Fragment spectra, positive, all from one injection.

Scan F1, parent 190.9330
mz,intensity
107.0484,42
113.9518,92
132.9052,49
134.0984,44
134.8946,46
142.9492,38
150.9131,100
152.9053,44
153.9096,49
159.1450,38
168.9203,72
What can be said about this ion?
Likely inorganic or metal-containing ion. This scan alone may not settle the call. Confidence 0.78. Retention 14.2 min. Collision energy 15.

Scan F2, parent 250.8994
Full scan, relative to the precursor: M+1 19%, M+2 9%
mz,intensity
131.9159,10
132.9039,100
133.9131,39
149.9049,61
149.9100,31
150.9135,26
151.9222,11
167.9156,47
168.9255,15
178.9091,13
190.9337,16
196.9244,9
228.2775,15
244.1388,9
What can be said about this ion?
Likely inorganic or metal-containing ion. Confidence 0.80. Retention 14.7 min. Collision energy 15.

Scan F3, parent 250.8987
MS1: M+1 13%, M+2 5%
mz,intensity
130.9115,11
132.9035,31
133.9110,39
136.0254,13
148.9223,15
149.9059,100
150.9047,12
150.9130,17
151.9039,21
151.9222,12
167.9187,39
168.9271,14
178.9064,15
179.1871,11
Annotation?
Likely inorganic or metal-containing ion. This scan alone may not settle the call. Confidence 0.78. Retention 15.0 min. Collision energy 15.

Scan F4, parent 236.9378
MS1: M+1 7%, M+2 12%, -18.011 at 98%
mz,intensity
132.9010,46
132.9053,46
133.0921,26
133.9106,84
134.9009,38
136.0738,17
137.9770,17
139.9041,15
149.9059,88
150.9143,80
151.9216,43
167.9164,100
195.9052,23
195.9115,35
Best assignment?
Likely inorganic or metal-containing ion. This scan alone may not settle the call. Confidence 0.78. Retention 14.3 min. Collision energy 15.

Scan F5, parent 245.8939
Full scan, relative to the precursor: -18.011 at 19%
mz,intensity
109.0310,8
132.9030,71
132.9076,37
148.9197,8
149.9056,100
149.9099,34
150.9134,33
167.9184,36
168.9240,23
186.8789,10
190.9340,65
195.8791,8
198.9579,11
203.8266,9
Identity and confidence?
Likely inorganic or metal-containing ion. This scan alone may not settle the call. Confidence 0.78. Retention 14.3 min. Collision energy 15.

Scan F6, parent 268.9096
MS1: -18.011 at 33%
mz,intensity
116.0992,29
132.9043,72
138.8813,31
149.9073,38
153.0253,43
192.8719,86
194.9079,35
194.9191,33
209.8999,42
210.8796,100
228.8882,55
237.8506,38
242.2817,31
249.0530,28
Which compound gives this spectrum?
Neutral losses: C2H2O3 to 194.9079. No confident formula. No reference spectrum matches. Retention 14.5 min. Collision energy 15.

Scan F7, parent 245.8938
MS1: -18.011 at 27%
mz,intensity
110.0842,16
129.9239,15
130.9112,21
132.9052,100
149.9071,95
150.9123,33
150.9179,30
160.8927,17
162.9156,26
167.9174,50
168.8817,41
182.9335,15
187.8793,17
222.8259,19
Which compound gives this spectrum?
Likely inorganic or metal-containing ion. This scan alone may not settle the call. Confidence 0.78. Retention 14.6 min. Collision energy 15.

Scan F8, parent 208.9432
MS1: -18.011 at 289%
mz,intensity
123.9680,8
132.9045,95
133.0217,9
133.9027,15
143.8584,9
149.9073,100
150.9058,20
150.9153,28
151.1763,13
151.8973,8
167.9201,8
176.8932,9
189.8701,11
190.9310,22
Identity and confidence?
Likely inorganic or metal-containing ion. Confidence 0.80. Retention 14.3 min. Collision energy 15.

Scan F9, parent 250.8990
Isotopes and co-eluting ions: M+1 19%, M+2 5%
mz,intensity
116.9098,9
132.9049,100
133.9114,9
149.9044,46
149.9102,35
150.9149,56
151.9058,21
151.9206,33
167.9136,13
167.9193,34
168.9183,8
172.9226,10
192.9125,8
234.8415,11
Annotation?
Likely inorganic or metal-containing ion. This scan alone may not settle the call. Confidence 0.78. Retention 14.5 min. Collision energy 15.

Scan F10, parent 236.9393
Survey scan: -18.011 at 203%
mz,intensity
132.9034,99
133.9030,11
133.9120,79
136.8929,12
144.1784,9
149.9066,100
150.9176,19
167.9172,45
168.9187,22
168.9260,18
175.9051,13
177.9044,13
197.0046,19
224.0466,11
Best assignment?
Likely inorganic or metal-containing ion. Confidence 0.80. Retention 14.9 min. Collision energy 15.

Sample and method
MS platform: Waters SYNAPT G2-S
